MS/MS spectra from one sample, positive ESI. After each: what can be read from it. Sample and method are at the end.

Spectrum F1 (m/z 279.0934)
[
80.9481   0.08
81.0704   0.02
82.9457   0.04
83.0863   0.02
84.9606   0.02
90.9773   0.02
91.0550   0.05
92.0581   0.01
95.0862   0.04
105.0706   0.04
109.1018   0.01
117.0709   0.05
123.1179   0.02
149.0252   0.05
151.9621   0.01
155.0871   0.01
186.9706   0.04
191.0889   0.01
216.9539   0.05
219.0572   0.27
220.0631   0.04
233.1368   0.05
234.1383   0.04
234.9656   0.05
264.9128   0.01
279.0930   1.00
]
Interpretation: Best ion formula, uncertain: C18H16OP+. This scan alone may not settle the call. Observed at 248 s.

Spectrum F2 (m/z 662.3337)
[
76.0218   0.18 [C2H6NS+]
83.0857   0.38 [C6H11+]
115.1117   0.15 [C7H15O+]
116.0165   0.07 [C4H6NOS+]
137.0963   0.06 [C9H13O+]
144.0112   0.07 [C5H6NO2S+]
162.0220   0.29 [C5H8NO3S+]
179.0485   0.31
194.1029   0.06 [C7H16NO5+]
196.1156   0.11 [C11H18NS+]
231.0436   0.16
233.0593   0.25
254.1207   0.07 [C13H20NO2S+]
299.1423   0.07
305.2103   0.09
308.0908   0.10
337.1829   0.13 [C19H29O3S+]
348.1998   0.17 [C20H30NO2S+]
371.1636   0.09 [C17H27N2O5S+]
380.2255   0.34 [C21H34NO3S+]
381.2299   0.09
412.2517   0.11 [C22H38NO4S+]
483.2522   0.32 [C24H39N2O6S+]
484.2556   0.10
515.2786   1.00 [C25H43N2O7S+]
516.2819   0.37
517.2814   0.07
587.3004   0.14 [C28H47N2O9S+ (loss of C2H5NO2)]
]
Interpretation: Best ion formula, uncertain: C30H52N3O11S+. This scan alone may not settle the call. (p = 0.75). Observed at 249 s.

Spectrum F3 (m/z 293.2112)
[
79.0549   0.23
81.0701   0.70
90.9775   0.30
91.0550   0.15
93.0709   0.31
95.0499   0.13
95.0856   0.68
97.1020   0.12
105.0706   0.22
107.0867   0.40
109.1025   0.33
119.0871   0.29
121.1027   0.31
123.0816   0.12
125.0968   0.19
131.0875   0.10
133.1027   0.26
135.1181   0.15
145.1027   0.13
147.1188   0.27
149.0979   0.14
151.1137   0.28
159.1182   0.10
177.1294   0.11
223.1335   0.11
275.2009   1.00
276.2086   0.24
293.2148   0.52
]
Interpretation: Precursor loses H2O to 275.2009. Fragments with one fitting formula: 95.0856 C7H11+, 81.0701 C6H9+. Tentative formulas, best first: C18H29O3+, score 0.43. Observed at 252 s.

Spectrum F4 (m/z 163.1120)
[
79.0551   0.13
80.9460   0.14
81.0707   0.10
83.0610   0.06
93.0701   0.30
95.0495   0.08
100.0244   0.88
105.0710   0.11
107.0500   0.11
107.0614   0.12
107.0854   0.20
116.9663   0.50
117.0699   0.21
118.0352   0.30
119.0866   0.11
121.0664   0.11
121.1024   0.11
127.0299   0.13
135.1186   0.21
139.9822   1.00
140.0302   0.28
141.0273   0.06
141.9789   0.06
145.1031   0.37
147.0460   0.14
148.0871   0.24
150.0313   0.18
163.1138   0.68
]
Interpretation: Precursor loses C2H2O to 121.1024, C2H6O to 117.0699, C4H8 to 107.0500. Fragments with one fitting formula: 148.0871 C8H10N3+, 117.0699 C9H9+, 107.0854 C8H11+, 95.0495 C6H7O+, 93.0701 C7H9+. Observed at 254 s.

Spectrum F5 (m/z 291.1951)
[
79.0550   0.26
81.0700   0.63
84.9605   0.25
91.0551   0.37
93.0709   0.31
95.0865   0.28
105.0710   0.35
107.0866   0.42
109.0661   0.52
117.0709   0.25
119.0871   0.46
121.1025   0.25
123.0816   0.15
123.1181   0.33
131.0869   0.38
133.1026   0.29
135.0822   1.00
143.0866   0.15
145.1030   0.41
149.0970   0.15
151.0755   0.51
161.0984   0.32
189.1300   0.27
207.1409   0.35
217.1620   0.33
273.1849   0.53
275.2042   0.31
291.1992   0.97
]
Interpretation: Precursor loses H2O to 273.1849. Fragments with one fitting formula: 81.0700 C6H9+. Observed at 254 s.

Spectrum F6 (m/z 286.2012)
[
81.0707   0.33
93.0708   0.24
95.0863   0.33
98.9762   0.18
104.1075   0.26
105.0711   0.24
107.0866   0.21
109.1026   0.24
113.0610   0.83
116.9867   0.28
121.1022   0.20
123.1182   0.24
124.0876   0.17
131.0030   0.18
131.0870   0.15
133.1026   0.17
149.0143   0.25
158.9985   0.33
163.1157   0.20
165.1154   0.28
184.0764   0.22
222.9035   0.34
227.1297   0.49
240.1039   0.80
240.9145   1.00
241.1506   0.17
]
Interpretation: Ion formula C15H28NO4+; adduct and structure open. This scan alone may not settle the call. Observed at 254 s.

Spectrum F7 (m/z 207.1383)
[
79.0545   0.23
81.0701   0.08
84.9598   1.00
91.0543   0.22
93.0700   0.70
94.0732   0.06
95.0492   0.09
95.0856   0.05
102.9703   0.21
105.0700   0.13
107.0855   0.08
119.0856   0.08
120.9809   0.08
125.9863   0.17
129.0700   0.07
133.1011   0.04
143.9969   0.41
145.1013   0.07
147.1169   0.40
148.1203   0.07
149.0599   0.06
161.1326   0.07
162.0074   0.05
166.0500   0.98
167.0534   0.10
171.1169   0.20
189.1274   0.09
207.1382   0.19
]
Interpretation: Ion formula C13H19O2+; adduct and structure open. Much of the strong signal is not assigned to this ion. Observed at 255 s.

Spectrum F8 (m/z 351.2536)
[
79.0545   0.32 [C6H7+]
81.0702   0.43 [C6H9+]
90.9777   0.20
91.0544   0.28 [C7H7+]
93.0700   0.62 [C7H9+]
95.0856   0.36 [C7H11+]
105.0699   0.36 [C8H9+]
107.0857   0.45 [C8H11+]
109.1025   0.16
119.0857   0.43 [C9H11+]
121.1013   0.44 [C9H13+]
131.0873   0.17
133.1012   0.44 [C10H13+]
135.1187   0.51
145.1013   0.22 [C11H13+]
147.1169   0.58 [C11H15+]
149.1326   0.31 [C11H17+]
159.1193   0.31
161.1328   0.51 [C12H17+]
171.1194   0.27
173.1326   0.20 [C13H17+]
175.1484   0.27 [C13H19+]
185.1327   0.18 [C14H17+]
230.1402   0.34
231.2149   0.14
241.1957   0.41 [C18H25+]
259.2058   1.00 [C18H27O+ (loss of C3H8O3)]
260.2093   0.25
]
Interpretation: Ion C21H35O4+, likely [M+H]+ of C21H34O4; structure open. (p = 0.92). Observed at 256 s.

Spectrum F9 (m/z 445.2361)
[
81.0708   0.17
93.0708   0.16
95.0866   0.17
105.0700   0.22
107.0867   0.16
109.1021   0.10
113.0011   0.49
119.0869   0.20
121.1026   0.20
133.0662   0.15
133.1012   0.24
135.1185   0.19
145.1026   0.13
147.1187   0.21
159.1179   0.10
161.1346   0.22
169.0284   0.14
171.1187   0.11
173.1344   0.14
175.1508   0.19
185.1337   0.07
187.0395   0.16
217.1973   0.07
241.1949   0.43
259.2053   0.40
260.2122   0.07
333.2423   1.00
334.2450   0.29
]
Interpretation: Fragments with one fitting formula: 133.1012 C10H13+, 105.0700 C8H9+. Observed at 256 s.

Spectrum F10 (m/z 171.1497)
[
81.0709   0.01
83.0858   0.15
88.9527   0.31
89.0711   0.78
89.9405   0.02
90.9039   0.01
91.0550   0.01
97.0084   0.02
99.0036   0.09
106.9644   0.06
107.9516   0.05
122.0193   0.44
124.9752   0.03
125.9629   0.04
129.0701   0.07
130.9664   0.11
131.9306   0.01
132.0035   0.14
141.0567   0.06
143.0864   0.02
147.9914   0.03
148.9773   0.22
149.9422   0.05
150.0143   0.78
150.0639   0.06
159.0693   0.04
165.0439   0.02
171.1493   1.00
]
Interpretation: Best ion formula, uncertain: C9H19N2O+. This spectrum alone may not be enough to confirm it. Observed at 256 s.

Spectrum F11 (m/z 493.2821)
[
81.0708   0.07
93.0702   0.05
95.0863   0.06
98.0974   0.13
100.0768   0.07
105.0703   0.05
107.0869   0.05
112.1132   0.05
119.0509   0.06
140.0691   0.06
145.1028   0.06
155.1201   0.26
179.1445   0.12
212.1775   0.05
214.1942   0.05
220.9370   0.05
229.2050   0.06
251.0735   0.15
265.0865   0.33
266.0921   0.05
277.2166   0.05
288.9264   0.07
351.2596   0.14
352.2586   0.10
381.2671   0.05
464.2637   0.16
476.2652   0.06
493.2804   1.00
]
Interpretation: Best ion formula, uncertain: C28H37N4O4+. This scan alone may not settle the call. Observed at 257 s.

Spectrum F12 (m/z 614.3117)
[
81.0700   0.10 [C6H9+]
95.0855   0.07 [C7H11+]
105.0699   0.04 [C8H9+]
107.0855   0.04
109.0648   0.05 [C7H9O+]
114.0373   0.07 [C5H8NS+]
133.1013   0.04 [C10H13+]
147.1168   0.05 [C11H15+]
168.0842   0.20 [C9H14NS+]
173.1325   0.05 [C13H17+]
216.0564   0.05
231.0435   0.12
255.0796   0.05
264.1413   0.07 [C15H22NOS+]
270.1028   0.20 [C18H12N3+]
271.1093   0.07
275.2002   0.11 [C18H27O2+]
296.1673   0.51 [C16H26NO2S+]
297.1705   0.12
364.2309   0.06 [C21H34NO2S+]
382.2411   0.09 [C21H36NO3S+]
398.1870   0.36 [C19H30N2O5S+•]
399.1924   0.18
467.2574   1.00 [C24H39N2O5S+]
468.2606   0.35
469.2580   0.07
539.2786   0.13 [C27H43N2O7S+ (loss of C2H5NO2)]
540.2834   0.05
]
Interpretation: Ion C29H48N3O9S+, likely [M+H]+ of C29H47N3O9S; structure open. This ion alone may not settle the call. (p = 0.81). Observed at 259 s.

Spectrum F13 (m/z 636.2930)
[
152.0336   0.02
155.0826   0.02
167.0439   0.04
177.0645   0.02
191.0460   0.02
203.0457   0.05
221.0567   0.06
251.0677   0.05
278.0483   0.03
278.0741   0.20
296.0880   0.02
303.0535   0.02
361.1804   0.08
363.1961   0.27
364.2006   0.10
365.2040   0.02
388.2333   0.03
389.2416   0.02
489.2482   0.06
507.2497   0.87 [C24H40N2NaO6S+]
508.2531   0.31
509.2610   0.06
543.2579   0.03
591.2810   0.07
592.2830   0.02
618.2847   0.08 [C29H45N3NaO8S+ (loss of H2O)]
619.2857   0.07
636.2925   1.00 [C29H47N3NaO9S+ precursor]
]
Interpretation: Ion C29H47N3NaO9S+, likely [M+Na]+ of C29H47N3O9S; structure open. (p = 0.86). Observed at 259 s.

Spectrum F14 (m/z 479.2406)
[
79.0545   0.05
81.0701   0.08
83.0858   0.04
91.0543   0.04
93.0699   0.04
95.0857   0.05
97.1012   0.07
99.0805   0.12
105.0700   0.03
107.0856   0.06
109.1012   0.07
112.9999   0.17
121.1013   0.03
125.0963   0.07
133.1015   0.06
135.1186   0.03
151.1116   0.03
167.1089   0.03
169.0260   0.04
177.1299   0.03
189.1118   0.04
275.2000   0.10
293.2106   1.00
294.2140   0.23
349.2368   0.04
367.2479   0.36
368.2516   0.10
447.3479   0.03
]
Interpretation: Fragments with one fitting formula: 133.1015 C10H13+, 125.0963 C8H13O+, 109.1012 C8H13+, 107.0856 C8H11+, 99.0805 C6H11O+, 97.1012 C7H13+, 81.0701 C6H9+. Observed at 259 s.

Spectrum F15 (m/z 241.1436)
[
79.0550   0.03
81.0709   0.07 [C6H9+]
83.0499   0.03
83.0864   0.03
93.0710   0.04
95.0501   0.04
95.0866   0.05
97.0295   0.05
105.0707   0.03
107.0502   0.03
107.0867   0.06
109.1020   0.02
111.0441   0.17 [C6H7O2+]
119.0867   0.03
121.1027   0.04
123.1181   0.03
135.1168   0.07 [C10H15+]
145.1016   0.08 [C11H13+ (loss of C2H8O4)]
149.0979   0.03
163.1118   0.12 [C11H15O+ (loss of C2H6O3)]
173.0983   0.04
181.1250   0.03
191.1067   0.05 [C12H15O2+ (loss of CH6O2)]
209.0905   0.03
209.1174   1.00 [C12H17O3+ (loss of CH4O)]
210.1207   0.16
227.1316   0.08
241.1438   0.06 [C13H21O4+ precursor]
]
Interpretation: Ion C13H21O4+, likely [M+H]+ of C13H20O4; structure open. This scan alone may not settle the call. (p = 0.88). Observed at 260 s.

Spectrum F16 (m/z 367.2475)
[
79.0551   0.13 [C6H7+]
81.0701   0.29 [C6H9+]
83.0860   0.09 [C6H11+]
90.9777   0.12
91.0551   0.12 [C7H7+]
93.0708   0.18 [C7H9+]
95.0500   0.06 [C6H7O+]
95.0864   0.17 [C7H11+]
99.0814   0.18 [C6H11O+]
105.0706   0.06 [C8H9+]
107.0866   0.14
109.1022   0.17 [C8H13+]
117.0710   0.05
119.0868   0.16
121.1021   0.06 [C9H13+]
123.0817   0.06
125.0972   0.06
131.0864   0.07 [C10H11+]
133.1027   0.19
145.1018   0.08 [C11H13+]
147.1179   0.06
151.1132   0.05
159.1180   0.05
275.2002   0.20 [C18H27O2+ (loss of C3H8O3)]
293.2107   0.67 [C18H29O3+ (loss of C3H6O2)]
294.2185   0.18 [C18H30O3+•]
349.2433   0.06
367.2460   1.00 [C21H35O5+ precursor]
]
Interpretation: Best ion formula, uncertain: C21H35O5+. This scan alone may not settle the call. (p = 0.84). Observed at 261 s.
Structure candidates for C21H34O5 [M+H]+, most likely first: Cortolone, CC12CCC(O)CC1CCC1C2C(=O)CC2(C)C1CCC2(O)C(O)CO: 10%; not listed: 90%

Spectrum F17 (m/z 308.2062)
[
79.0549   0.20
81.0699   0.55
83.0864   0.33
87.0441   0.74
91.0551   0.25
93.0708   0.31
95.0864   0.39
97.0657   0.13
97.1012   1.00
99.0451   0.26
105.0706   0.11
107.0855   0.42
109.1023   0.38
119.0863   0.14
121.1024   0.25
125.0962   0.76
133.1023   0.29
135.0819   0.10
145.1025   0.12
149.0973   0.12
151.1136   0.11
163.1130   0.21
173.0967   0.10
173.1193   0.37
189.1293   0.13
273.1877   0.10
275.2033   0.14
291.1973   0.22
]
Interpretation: Fragments with one fitting formula: 125.0962 C8H13O+, 107.0855 C8H11+, 97.1012 C7H13+, 87.0441 C4H7O2+, 81.0699 C6H9+. Tentative formulas, best first: C14H30NO6+, score 0.14. Observed at 261 s.

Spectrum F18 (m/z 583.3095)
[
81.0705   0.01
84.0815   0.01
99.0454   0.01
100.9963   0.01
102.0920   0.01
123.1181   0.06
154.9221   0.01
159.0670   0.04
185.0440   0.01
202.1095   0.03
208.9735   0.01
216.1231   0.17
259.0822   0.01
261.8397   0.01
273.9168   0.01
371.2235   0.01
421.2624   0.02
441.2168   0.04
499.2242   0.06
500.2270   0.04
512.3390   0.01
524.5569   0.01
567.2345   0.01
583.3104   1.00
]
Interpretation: Ion formula C28H48NaO11+; adduct and structure open. This ion alone may not settle the call. Observed at 262 s.

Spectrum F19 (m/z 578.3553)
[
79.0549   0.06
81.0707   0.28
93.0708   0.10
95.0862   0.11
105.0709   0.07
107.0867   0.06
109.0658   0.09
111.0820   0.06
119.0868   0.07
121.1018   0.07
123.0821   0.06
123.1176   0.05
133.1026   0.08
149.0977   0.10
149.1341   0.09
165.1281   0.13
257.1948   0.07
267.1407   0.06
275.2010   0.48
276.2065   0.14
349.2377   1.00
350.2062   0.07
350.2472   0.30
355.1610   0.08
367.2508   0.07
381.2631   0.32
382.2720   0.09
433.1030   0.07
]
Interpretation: Fragments with one fitting formula: 165.1281 C11H17O+, 121.1018 C9H13+, 95.0862 C7H11+, 79.0549 C6H7+. Observed at 262 s.

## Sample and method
Organism or sample type: Zea mays with Bacillus subtilis
Acquired on: Q-Exactive
Preparation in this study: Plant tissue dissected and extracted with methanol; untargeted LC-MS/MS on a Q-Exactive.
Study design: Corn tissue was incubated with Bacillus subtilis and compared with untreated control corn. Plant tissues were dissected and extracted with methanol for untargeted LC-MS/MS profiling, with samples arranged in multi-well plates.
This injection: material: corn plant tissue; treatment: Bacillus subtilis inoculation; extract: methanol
Title: Corn-Bacillus Interaction V
Keywords: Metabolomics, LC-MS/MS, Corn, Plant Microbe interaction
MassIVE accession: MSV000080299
